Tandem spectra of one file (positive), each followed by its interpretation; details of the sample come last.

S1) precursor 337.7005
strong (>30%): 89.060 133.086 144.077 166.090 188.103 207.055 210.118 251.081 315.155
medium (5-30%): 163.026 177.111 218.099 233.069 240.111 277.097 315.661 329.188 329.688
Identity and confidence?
Low-mass fragments fit 133.086 C6H13O3+, 89.060 C4H9O2+. Often a marker: 133.086 (polyethylene glycol unit), 89.060 (polyethylene glycol unit); isomers are possible. Eluted at 3.0 min.

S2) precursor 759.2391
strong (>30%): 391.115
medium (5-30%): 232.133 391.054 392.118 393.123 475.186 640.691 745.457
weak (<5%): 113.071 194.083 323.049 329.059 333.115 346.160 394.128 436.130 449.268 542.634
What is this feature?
Ion formula probably C42H40NaO12+. A better scan would help confirm this. Eluted at 4.1 min.
Peaks: 475.186 C30H28NaO4+ | 393.123 C28H18NaO+

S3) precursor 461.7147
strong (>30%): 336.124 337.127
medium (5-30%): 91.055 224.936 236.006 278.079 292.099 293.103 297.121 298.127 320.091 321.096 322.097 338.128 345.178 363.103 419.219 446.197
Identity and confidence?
Low-mass fragments fit 91.055 C7H7+. Eluted at 4.5 min.

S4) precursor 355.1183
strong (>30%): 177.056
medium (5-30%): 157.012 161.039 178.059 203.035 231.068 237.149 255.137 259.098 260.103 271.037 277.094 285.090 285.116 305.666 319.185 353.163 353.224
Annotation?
Likely formula C20H18O6 ([M+H]+, ion C20H19O6+). Eluted at 4.5 min.

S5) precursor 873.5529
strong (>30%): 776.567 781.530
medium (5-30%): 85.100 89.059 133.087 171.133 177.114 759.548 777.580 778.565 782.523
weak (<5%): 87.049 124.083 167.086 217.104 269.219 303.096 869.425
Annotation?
Low-mass fragments fit 89.059 C4H9O2+, 85.100 C6H13+. Eluted at 6.0 min.

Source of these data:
Source: Homo sapiens
MS platform: maXis
Study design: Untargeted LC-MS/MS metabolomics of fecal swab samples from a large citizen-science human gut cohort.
Material: feces
Extract: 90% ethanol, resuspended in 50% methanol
Clinical group: healthy
Data set: AmericanGut3K dataset
Accession: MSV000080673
